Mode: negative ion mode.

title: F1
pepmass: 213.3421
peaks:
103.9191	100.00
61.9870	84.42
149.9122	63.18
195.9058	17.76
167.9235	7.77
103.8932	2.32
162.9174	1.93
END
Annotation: Reads as inorganic or metal-containing ion. Estimated probability 0.80. Retention time: 3.3 min. CE 30.

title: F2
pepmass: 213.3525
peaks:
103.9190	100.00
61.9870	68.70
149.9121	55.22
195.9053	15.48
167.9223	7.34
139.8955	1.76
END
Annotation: Reads as inorganic or metal-containing ion. Estimated probability 0.80. Retention time: 3.3 min. CE 30.

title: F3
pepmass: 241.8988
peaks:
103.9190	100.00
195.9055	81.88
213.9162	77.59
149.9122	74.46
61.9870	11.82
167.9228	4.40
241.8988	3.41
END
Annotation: Reads as inorganic or metal-containing ion. Estimated probability 0.80. Retention time: 2.7 min. CE 30.

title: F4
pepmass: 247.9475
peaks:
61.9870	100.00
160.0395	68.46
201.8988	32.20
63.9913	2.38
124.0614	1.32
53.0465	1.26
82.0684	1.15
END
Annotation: Reads as inorganic or metal-containing ion. Estimated probability 0.80. Retention time: 3.2 min. CE 30.

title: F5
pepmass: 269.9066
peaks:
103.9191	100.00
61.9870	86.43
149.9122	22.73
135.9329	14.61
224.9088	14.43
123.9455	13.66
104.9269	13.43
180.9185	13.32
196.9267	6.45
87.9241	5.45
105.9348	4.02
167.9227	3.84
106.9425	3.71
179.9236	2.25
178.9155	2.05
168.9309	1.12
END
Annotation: Reads as inorganic or metal-containing ion. Estimated probability 0.80. Retention time: 3.1 min. CE 30.

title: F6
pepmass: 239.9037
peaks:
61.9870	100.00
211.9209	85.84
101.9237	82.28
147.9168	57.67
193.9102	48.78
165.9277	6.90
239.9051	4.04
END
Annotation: Reads as inorganic or metal-containing ion. Estimated probability 0.80. The spectrum may be mixed. Retention time: 3.1 min. CE 30.

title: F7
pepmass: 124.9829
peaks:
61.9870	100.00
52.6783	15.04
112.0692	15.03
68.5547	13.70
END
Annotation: Reads as inorganic or metal-containing ion. A better scan would help confirm this. Estimated probability 0.78. Retention time: 3.0 min. CE 30.

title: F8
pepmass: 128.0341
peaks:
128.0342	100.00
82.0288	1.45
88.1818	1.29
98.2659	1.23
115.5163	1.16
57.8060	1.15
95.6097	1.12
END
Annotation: Ion formula C5H6NO3-; adduct and structure open. A better scan would help confirm this. Retention time: 3.1 min. CE 30.

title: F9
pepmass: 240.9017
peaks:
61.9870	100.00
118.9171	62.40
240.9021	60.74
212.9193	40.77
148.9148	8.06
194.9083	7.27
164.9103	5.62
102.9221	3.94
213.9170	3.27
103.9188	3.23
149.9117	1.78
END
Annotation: Reads as inorganic or metal-containing ion. Estimated probability 0.80. Retention time: 2.7 min. CE 30.

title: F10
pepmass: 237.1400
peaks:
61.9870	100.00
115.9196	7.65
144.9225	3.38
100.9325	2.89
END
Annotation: Reads as inorganic or metal-containing ion. Estimated probability 0.80. Retention time: 3.1 min. CE 30.

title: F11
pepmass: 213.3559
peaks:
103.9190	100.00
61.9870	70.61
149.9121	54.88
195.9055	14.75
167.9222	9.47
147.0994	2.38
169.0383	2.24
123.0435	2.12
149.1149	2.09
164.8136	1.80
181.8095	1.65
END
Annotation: Reads as inorganic or metal-containing ion. Estimated probability 0.80. Retention time: 3.4 min. CE 30.

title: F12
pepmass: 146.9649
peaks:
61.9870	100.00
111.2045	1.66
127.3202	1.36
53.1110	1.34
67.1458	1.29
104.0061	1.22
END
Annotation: Reads as inorganic or metal-containing ion. A better scan would help confirm this. Estimated probability 0.75. Retention time: 3.4 min. CE 30.

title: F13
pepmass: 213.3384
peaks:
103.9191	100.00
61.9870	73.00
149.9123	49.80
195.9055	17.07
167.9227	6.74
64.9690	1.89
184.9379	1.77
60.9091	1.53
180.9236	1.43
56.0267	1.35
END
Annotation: Reads as inorganic or metal-containing ion. Estimated probability 0.80. Retention time: 3.2 min. CE 30.

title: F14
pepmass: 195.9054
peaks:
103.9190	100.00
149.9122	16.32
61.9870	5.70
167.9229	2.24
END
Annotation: Reads as inorganic or metal-containing ion. Estimated probability 0.80. Retention time: 2.9 min. CE 30.

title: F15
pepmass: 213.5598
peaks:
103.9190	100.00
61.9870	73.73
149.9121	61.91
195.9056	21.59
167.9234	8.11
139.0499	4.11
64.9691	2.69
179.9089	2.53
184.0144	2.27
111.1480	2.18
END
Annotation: Reads as inorganic or metal-containing ion. Estimated probability 0.80. Retention time: 2.8 min. CE 30.

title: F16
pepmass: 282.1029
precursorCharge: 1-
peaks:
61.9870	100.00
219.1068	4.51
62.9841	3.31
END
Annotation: Ion formula C9H17N2O8-; adduct and structure open. The selected precursor is its M+1 isotope peak. Estimated probability 0.94. Retention time: 3.3 min. CE 30.

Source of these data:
Organism: Arabidopsis thaliana
Instrument: Thermo Q Exactive HF hybrid Orbitrap
Method: HILIC amide, negative mode
Material: plant tissue
Study: Arabidopsis Nit1 knockout metabolomics
Accession: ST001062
